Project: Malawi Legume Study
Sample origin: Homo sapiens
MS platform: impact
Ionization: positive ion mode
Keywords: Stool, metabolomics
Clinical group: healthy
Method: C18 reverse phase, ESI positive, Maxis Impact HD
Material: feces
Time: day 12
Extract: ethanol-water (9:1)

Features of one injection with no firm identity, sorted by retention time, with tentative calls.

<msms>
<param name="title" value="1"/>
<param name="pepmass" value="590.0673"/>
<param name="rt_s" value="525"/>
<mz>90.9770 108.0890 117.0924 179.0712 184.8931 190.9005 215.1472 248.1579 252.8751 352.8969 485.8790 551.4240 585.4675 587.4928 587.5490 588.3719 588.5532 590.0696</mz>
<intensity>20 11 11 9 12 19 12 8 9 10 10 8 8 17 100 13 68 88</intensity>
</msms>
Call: Likely inorganic or metal-containing ion. This scan alone may not settle the call.

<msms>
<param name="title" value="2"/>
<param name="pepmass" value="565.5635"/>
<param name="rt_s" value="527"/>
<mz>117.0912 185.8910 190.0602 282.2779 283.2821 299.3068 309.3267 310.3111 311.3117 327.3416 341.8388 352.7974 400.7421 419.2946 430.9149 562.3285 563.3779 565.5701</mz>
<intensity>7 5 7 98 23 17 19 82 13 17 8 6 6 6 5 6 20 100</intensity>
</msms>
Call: Tentatively N-[2-(hexadecanoylamino)ethyl]octadecanamide, CCCCCCCCCCCCCCCCCC(=O)NCCNC(=O)CCCCCCCCCCCCCCC or a related isomer (C36H72N2O2, [M+H]+). This scan alone may not settle the call.
Candidates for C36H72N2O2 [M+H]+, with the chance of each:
N-[2-(hexadecanoylamino)ethyl]octadecanamide, CCCCCCCCCCCCCCCCCC(=O)NCCNC(=O)CCCCCCCCCCCCCCC (0.68)
none of these (0.32)
Assigned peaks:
117.0912 C6H13O2+
282.2779 C18H36NO+
299.3068 C18H39N2O+
309.3267 C20H41N2+
310.3111 C20H40NO+
565.5701 C36H73N2O2+ (precursor)

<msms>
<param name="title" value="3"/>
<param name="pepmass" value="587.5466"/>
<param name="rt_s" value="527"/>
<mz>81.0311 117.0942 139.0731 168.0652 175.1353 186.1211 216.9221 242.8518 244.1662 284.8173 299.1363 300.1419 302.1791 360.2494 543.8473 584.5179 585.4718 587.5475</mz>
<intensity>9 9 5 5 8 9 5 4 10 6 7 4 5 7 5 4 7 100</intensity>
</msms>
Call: Best ion formula, uncertain: C36H72N2NaO2+. This ion alone may not settle the call.

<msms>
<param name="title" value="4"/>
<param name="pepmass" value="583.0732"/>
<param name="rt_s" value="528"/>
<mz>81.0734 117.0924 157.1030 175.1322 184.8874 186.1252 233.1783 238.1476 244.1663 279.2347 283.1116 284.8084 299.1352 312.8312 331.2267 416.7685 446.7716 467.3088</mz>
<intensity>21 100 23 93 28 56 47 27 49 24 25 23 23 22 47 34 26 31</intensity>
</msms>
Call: Likely inorganic or metal-containing ion. This scan alone may not settle the call.

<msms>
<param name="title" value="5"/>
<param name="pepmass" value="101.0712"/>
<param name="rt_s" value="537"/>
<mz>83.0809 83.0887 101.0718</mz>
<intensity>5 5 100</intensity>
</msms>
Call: Best ion formula, uncertain: C4H9N2O+. This scan alone may not settle the call.

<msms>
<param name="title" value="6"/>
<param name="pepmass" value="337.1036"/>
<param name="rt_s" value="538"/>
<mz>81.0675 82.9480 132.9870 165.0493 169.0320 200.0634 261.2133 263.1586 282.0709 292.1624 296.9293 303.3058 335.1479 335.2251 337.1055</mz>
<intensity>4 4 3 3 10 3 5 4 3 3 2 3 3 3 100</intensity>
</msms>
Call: Best ion formula, uncertain: C18H18NaO5+. This scan alone may not settle the call.

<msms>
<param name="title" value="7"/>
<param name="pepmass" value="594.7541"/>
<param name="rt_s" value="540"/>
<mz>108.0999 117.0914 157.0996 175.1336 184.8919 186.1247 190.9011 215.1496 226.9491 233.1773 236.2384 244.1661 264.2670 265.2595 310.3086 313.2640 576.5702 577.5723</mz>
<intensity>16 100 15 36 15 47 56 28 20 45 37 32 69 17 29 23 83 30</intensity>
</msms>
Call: No confident formula. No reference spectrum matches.

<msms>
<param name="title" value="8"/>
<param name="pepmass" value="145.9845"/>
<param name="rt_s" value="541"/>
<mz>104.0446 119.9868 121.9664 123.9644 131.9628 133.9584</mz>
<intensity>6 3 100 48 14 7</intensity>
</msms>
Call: Likely inorganic or metal-containing ion.
